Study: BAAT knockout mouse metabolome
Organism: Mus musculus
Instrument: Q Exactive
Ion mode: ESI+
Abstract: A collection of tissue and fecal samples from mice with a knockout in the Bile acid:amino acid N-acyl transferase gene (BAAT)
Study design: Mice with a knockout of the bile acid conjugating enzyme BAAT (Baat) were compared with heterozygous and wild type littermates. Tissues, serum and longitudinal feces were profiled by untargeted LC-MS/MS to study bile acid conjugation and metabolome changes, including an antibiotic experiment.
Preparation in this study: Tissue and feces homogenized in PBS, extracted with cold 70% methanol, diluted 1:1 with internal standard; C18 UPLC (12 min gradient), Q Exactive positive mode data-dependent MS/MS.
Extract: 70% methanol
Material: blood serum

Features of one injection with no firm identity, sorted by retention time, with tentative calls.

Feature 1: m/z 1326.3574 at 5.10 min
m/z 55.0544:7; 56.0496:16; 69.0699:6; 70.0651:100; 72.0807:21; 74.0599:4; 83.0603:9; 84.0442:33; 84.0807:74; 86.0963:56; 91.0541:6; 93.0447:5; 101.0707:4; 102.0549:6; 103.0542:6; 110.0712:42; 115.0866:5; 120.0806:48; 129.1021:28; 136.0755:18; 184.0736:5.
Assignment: Fragments with one fitting formula: 136.0755 C8H10NO+, 129.1021 C6H13N2O+, 120.0806 C8H10N+, 110.0712 C5H8N3+, 103.0542 C8H7+, 102.0549 C4H8NO2+, 93.0447 C5H5N2+, 91.0541 C7H7+, 86.0963 C5H12N+, 84.0807 C5H10N+, 84.0442 C4H6NO+, 83.0603 C4H7N2+, 72.0807 C4H10N+, 70.0651 C4H8N+, 69.0699 C5H9+, 56.0496 C3H6N+, 55.0544 C4H7+.

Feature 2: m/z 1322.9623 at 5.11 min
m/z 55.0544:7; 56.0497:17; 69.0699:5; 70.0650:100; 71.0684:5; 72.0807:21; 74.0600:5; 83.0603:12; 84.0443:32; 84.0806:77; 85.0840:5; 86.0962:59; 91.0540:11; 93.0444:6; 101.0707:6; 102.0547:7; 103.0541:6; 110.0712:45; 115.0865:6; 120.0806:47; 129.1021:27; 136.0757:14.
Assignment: Fragments with one fitting formula: 136.0757 C8H10NO+, 129.1021 C6H13N2O+, 120.0806 C8H10N+, 115.0865 C5H11N2O+, 110.0712 C5H8N3+, 103.0541 C8H7+, 102.0547 C4H8NO2+, 101.0707 C4H9N2O+, 93.0444 C5H5N2+, 91.0540 C7H7+, 86.0962 C5H12N+, 84.0806 C5H10N+, 84.0443 C4H6NO+, 83.0603 C4H7N2+, 72.0807 C4H10N+, 70.0650 C4H8N+, 69.0699 C5H9+, 56.0497 C3H6N+, 55.0544 C4H7+.

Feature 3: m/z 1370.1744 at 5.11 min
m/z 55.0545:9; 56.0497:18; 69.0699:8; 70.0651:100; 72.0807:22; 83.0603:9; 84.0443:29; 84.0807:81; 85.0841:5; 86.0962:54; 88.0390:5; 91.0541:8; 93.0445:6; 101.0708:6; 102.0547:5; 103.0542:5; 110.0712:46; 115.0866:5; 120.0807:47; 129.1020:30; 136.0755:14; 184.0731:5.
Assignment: Fragments with one fitting formula: 136.0755 C8H10NO+, 129.1020 C6H13N2O+, 120.0807 C8H10N+, 110.0712 C5H8N3+, 103.0542 C8H7+, 101.0708 C4H9N2O+, 93.0445 C5H5N2+, 91.0541 C7H7+, 86.0962 C5H12N+, 84.0807 C5H10N+, 84.0443 C4H6NO+, 83.0603 C4H7N2+, 72.0807 C4H10N+, 70.0651 C4H8N+, 69.0699 C5H9+, 56.0497 C3H6N+, 55.0545 C4H7+.

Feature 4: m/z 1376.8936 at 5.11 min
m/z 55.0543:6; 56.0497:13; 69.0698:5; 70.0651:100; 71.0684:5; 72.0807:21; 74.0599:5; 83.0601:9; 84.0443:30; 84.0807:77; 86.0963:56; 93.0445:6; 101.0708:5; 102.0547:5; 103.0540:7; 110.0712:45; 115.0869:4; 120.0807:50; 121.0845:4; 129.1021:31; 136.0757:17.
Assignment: Fragments with one fitting formula: 136.0757 C8H10NO+, 129.1021 C6H13N2O+, 120.0807 C8H10N+, 110.0712 C5H8N3+, 103.0540 C8H7+, 102.0547 C4H8NO2+, 101.0708 C4H9N2O+, 93.0445 C5H5N2+, 86.0963 C5H12N+, 84.0807 C5H10N+, 84.0443 C4H6NO+, 83.0601 C4H7N2+, 72.0807 C4H10N+, 70.0651 C4H8N+, 56.0497 C3H6N+, 55.0543 C4H7+.

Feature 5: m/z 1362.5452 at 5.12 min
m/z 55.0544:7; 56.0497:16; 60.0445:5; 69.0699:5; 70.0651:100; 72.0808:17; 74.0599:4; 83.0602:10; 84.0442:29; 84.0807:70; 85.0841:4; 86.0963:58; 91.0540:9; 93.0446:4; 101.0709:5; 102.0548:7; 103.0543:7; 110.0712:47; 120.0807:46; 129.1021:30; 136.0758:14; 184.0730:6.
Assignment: Fragments with one fitting formula: 136.0758 C8H10NO+, 129.1021 C6H13N2O+, 120.0807 C8H10N+, 110.0712 C5H8N3+, 103.0543 C8H7+, 102.0548 C4H8NO2+, 101.0709 C4H9N2O+, 91.0540 C7H7+, 86.0963 C5H12N+, 84.0807 C5H10N+, 84.0442 C4H6NO+, 83.0602 C4H7N2+, 72.0808 C4H10N+, 70.0651 C4H8N+, 69.0699 C5H9+, 56.0497 C3H6N+, 55.0544 C4H7+.

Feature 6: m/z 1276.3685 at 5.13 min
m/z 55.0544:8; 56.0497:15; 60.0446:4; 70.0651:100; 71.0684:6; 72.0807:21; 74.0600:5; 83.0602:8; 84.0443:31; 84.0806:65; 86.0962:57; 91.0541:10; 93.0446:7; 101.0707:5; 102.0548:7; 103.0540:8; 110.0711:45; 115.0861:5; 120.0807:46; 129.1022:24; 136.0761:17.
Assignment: Fragments with one fitting formula: 136.0761 C8H10NO+, 129.1022 C6H13N2O+, 120.0807 C8H10N+, 110.0711 C5H8N3+, 103.0540 C8H7+, 102.0548 C4H8NO2+, 93.0446 C5H5N2+, 91.0541 C7H7+, 86.0962 C5H12N+, 84.0806 C5H10N+, 84.0443 C4H6NO+, 83.0602 C4H7N2+, 74.0600 C3H8NO+, 72.0807 C4H10N+, 70.0651 C4H8N+, 56.0497 C3H6N+, 55.0544 C4H7+.

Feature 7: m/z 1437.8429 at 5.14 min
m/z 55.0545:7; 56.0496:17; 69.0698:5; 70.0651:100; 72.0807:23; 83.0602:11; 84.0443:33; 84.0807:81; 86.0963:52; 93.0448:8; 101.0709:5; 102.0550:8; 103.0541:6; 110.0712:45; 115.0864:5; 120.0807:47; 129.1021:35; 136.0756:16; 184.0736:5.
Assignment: Fragments with one fitting formula: 136.0756 C8H10NO+, 129.1021 C6H13N2O+, 120.0807 C8H10N+, 115.0864 C5H11N2O+, 110.0712 C5H8N3+, 103.0541 C8H7+, 102.0550 C4H8NO2+, 93.0448 C5H5N2+, 86.0963 C5H12N+, 84.0807 C5H10N+, 84.0443 C4H6NO+, 83.0602 C4H7N2+, 72.0807 C4H10N+, 70.0651 C4H8N+, 69.0698 C5H9+, 56.0496 C3H6N+, 55.0545 C4H7+.

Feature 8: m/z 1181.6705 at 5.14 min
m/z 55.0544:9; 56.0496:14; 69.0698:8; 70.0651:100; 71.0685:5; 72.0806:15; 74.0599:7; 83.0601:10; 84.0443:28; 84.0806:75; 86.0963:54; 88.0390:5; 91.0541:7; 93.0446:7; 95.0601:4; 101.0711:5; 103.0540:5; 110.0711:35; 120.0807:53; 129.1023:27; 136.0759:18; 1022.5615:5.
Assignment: Fragments with one fitting formula: 136.0759 C8H10NO+, 129.1023 C6H13N2O+, 120.0807 C8H10N+, 110.0711 C5H8N3+, 103.0540 C8H7+, 101.0711 C4H9N2O+, 93.0446 C5H5N2+, 91.0541 C7H7+, 88.0390 C3H6NO2+, 86.0963 C5H12N+, 84.0806 C5H10N+, 84.0443 C4H6NO+, 83.0601 C4H7N2+, 74.0599 C3H8NO+, 72.0806 C4H10N+, 70.0651 C4H8N+, 69.0698 C5H9+, 56.0496 C3H6N+, 55.0544 C4H7+.

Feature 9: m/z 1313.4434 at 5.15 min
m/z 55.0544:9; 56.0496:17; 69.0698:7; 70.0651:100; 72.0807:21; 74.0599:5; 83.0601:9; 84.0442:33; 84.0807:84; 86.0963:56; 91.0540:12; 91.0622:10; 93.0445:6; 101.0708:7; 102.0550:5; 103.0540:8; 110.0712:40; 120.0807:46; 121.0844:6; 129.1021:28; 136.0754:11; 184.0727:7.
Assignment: Fragments with one fitting formula: 136.0754 C8H10NO+, 129.1021 C6H13N2O+, 120.0807 C8H10N+, 110.0712 C5H8N3+, 103.0540 C8H7+, 102.0550 C4H8NO2+, 101.0708 C4H9N2O+, 93.0445 C5H5N2+, 91.0540 C7H7+, 86.0963 C5H12N+, 84.0807 C5H10N+, 84.0442 C4H6NO+, 83.0601 C4H7N2+, 72.0807 C4H10N+, 70.0651 C4H8N+, 69.0698 C5H9+, 56.0496 C3H6N+, 55.0544 C4H7+.

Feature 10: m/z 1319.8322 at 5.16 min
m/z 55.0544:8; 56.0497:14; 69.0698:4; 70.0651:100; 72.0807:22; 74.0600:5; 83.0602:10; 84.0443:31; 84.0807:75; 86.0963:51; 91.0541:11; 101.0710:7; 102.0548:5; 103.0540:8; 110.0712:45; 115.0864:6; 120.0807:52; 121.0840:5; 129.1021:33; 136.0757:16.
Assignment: Fragments with one fitting formula: 136.0757 C8H10NO+, 129.1021 C6H13N2O+, 120.0807 C8H10N+, 115.0864 C5H11N2O+, 110.0712 C5H8N3+, 103.0540 C8H7+, 102.0548 C4H8NO2+, 101.0710 C4H9N2O+, 91.0541 C7H7+, 86.0963 C5H12N+, 84.0807 C5H10N+, 84.0443 C4H6NO+, 83.0602 C4H7N2+, 74.0600 C3H8NO+, 72.0807 C4H10N+, 70.0651 C4H8N+, 56.0497 C3H6N+, 55.0544 C4H7+.

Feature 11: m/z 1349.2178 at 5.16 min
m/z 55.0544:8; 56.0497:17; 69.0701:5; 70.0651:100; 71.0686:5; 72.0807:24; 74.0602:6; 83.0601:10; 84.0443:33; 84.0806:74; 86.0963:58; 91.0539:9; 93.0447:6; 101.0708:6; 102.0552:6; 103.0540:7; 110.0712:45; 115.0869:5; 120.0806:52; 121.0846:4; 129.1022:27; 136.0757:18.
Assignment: Fragments with one fitting formula: 136.0757 C8H10NO+, 129.1022 C6H13N2O+, 120.0806 C8H10N+, 110.0712 C5H8N3+, 103.0540 C8H7+, 102.0552 C4H8NO2+, 101.0708 C4H9N2O+, 93.0447 C5H5N2+, 91.0539 C7H7+, 86.0963 C5H12N+, 84.0806 C5H10N+, 84.0443 C4H6NO+, 83.0601 C4H7N2+, 74.0602 C3H8NO+, 72.0807 C4H10N+, 70.0651 C4H8N+, 69.0701 C5H9+, 56.0497 C3H6N+, 55.0544 C4H7+.

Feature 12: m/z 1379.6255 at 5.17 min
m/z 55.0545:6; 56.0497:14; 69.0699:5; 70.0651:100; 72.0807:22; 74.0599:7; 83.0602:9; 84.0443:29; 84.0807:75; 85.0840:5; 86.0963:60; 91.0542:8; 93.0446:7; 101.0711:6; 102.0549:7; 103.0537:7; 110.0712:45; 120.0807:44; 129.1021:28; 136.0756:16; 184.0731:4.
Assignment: Fragments with one fitting formula: 136.0756 C8H10NO+, 129.1021 C6H13N2O+, 120.0807 C8H10N+, 110.0712 C5H8N3+, 103.0537 C8H7+, 102.0549 C4H8NO2+, 101.0711 C4H9N2O+, 93.0446 C5H5N2+, 91.0542 C7H7+, 86.0963 C5H12N+, 84.0807 C5H10N+, 84.0443 C4H6NO+, 83.0602 C4H7N2+, 74.0599 C3H8NO+, 72.0807 C4H10N+, 70.0651 C4H8N+, 69.0699 C5H9+, 56.0497 C3H6N+, 55.0545 C4H7+.

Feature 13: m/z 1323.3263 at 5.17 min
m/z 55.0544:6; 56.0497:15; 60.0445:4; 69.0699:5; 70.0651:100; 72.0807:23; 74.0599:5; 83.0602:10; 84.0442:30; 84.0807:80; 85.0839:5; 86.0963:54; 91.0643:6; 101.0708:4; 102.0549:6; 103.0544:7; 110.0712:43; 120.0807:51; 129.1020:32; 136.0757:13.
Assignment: Fragments with one fitting formula: 136.0757 C8H10NO+, 129.1020 C6H13N2O+, 120.0807 C8H10N+, 110.0712 C5H8N3+, 103.0544 C8H7+, 102.0549 C4H8NO2+, 86.0963 C5H12N+, 84.0807 C5H10N+, 84.0442 C4H6NO+, 83.0602 C4H7N2+, 72.0807 C4H10N+, 70.0651 C4H8N+, 69.0699 C5H9+, 56.0497 C3H6N+, 55.0544 C4H7+.

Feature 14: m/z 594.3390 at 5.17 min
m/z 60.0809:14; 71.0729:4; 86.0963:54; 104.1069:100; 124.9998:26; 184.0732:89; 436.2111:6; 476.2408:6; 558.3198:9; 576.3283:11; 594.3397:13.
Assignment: Mass differences fit H2O to 576.3283. Candidate ion formulas, none certain: C28H53NO10P+, score 0.55; C33H49NNaO7+, score 0.45. If right, neutral C28H52NO10P, [M+H]+. If C28H53NO10P+: assigned ions: 576.3283 C28H51NO9P+, 558.3198 C28H49NO8P+, 476.2408 C22H39NO8P+, 124.9998 C2H6O4P+, 104.1069 C5H14NO+, 86.0963 C5H12N+, 60.0809 C3H10N+.

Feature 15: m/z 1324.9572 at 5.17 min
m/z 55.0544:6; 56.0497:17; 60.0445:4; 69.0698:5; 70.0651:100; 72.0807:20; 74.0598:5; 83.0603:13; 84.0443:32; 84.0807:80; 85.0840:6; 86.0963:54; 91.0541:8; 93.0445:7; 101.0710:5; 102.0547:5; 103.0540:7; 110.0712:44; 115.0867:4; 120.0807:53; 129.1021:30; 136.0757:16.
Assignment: Fragments with one fitting formula: 136.0757 C8H10NO+, 129.1021 C6H13N2O+, 120.0807 C8H10N+, 110.0712 C5H8N3+, 103.0540 C8H7+, 102.0547 C4H8NO2+, 93.0445 C5H5N2+, 91.0541 C7H7+, 86.0963 C5H12N+, 84.0807 C5H10N+, 84.0443 C4H6NO+, 83.0603 C4H7N2+, 74.0598 C3H8NO+, 72.0807 C4H10N+, 70.0651 C4H8N+, 69.0698 C5H9+, 56.0497 C3H6N+, 55.0544 C4H7+.

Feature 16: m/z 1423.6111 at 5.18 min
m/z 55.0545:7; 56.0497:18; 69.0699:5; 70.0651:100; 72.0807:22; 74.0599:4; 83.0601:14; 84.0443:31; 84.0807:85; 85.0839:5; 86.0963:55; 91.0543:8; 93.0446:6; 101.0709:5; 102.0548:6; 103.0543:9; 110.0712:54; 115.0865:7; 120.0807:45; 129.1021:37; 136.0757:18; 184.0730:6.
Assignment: Fragments with one fitting formula: 136.0757 C8H10NO+, 129.1021 C6H13N2O+, 120.0807 C8H10N+, 115.0865 C5H11N2O+, 110.0712 C5H8N3+, 103.0543 C8H7+, 102.0548 C4H8NO2+, 93.0446 C5H5N2+, 91.0543 C7H7+, 86.0963 C5H12N+, 84.0807 C5H10N+, 84.0443 C4H6NO+, 83.0601 C4H7N2+, 72.0807 C4H10N+, 70.0651 C4H8N+, 69.0699 C5H9+, 56.0497 C3H6N+, 55.0545 C4H7+.

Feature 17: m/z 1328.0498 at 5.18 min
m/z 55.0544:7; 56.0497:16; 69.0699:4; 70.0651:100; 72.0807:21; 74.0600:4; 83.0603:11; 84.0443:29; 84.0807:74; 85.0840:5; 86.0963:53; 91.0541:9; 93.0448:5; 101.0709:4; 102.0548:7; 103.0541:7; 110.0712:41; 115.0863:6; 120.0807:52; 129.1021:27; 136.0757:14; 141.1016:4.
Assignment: Fragments with one fitting formula: 136.0757 C8H10NO+, 129.1021 C6H13N2O+, 120.0807 C8H10N+, 115.0863 C5H11N2O+, 110.0712 C5H8N3+, 103.0541 C8H7+, 102.0548 C4H8NO2+, 93.0448 C5H5N2+, 91.0541 C7H7+, 86.0963 C5H12N+, 84.0807 C5H10N+, 84.0443 C4H6NO+, 83.0603 C4H7N2+, 72.0807 C4H10N+, 70.0651 C4H8N+, 56.0497 C3H6N+, 55.0544 C4H7+.

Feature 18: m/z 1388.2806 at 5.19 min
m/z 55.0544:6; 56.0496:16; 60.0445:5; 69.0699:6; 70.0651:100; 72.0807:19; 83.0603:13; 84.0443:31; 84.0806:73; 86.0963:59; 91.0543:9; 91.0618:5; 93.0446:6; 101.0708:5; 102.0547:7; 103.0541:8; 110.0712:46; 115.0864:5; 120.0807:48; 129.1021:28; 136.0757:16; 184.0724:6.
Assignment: Fragments with one fitting formula: 136.0757 C8H10NO+, 129.1021 C6H13N2O+, 120.0807 C8H10N+, 110.0712 C5H8N3+, 103.0541 C8H7+, 102.0547 C4H8NO2+, 101.0708 C4H9N2O+, 93.0446 C5H5N2+, 91.0543 C7H7+, 86.0963 C5H12N+, 84.0806 C5H10N+, 84.0443 C4H6NO+, 83.0603 C4H7N2+, 72.0807 C4H10N+, 70.0651 C4H8N+, 69.0699 C5H9+, 60.0445 C2H6NO+, 56.0496 C3H6N+, 55.0544 C4H7+.

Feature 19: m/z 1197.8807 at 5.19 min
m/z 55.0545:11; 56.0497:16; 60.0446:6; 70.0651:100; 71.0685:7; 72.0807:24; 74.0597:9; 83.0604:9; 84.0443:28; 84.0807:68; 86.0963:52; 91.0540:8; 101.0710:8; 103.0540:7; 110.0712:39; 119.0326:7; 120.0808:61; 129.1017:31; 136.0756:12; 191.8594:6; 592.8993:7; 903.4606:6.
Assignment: Fragments with one fitting formula: 136.0756 C8H10NO+, 129.1017 C6H13N2O+, 120.0808 C8H10N+, 110.0712 C5H8N3+, 103.0540 C8H7+, 101.0710 C4H9N2O+, 91.0540 C7H7+, 86.0963 C5H12N+, 84.0807 C5H10N+, 84.0443 C4H6NO+, 83.0604 C4H7N2+, 74.0597 C3H8NO+, 72.0807 C4H10N+, 70.0651 C4H8N+, 60.0446 C2H6NO+, 56.0497 C3H6N+, 55.0545 C4H7+.

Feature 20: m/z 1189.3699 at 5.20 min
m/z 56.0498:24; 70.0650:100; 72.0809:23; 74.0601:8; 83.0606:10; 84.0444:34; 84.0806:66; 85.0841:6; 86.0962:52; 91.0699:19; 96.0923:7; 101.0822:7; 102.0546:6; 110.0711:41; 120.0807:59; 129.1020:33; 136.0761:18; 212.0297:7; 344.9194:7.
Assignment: Fragments with one fitting formula: 129.1020 C6H13N2O+, 120.0807 C8H10N+, 110.0711 C5H8N3+, 102.0546 C4H8NO2+, 101.0822 C3H9N4+, 86.0962 C5H12N+, 84.0806 C5H10N+, 84.0444 C4H6NO+, 83.0606 C4H7N2+, 74.0601 C3H8NO+, 72.0809 C4H10N+, 70.0650 C4H8N+, 56.0498 C3H6N+.

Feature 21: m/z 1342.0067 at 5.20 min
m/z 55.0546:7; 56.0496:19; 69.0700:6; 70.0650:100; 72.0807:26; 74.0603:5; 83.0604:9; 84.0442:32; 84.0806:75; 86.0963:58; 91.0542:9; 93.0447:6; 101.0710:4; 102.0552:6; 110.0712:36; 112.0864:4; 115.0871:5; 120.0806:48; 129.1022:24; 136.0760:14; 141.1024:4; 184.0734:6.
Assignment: Fragments with one fitting formula: 136.0760 C8H10NO+, 129.1022 C6H13N2O+, 120.0806 C8H10N+, 110.0712 C5H8N3+, 102.0552 C4H8NO2+, 93.0447 C5H5N2+, 91.0542 C7H7+, 86.0963 C5H12N+, 84.0806 C5H10N+, 84.0442 C4H6NO+, 83.0604 C4H7N2+, 74.0603 C3H8NO+, 72.0807 C4H10N+, 70.0650 C4H8N+, 69.0700 C5H9+, 56.0496 C3H6N+, 55.0546 C4H7+.

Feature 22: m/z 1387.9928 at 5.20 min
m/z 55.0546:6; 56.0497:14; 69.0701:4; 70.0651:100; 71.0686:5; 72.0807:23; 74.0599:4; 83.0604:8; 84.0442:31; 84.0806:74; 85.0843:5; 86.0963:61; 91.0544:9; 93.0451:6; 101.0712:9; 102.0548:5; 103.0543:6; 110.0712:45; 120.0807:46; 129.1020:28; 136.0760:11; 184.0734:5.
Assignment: Fragments with one fitting formula: 136.0760 C8H10NO+, 129.1020 C6H13N2O+, 120.0807 C8H10N+, 110.0712 C5H8N3+, 103.0543 C8H7+, 102.0548 C4H8NO2+, 101.0712 C4H9N2O+, 93.0451 C5H5N2+, 91.0544 C7H7+, 86.0963 C5H12N+, 84.0806 C5H10N+, 84.0442 C4H6NO+, 83.0604 C4H7N2+, 72.0807 C4H10N+, 70.0651 C4H8N+, 56.0497 C3H6N+, 55.0546 C4H7+.
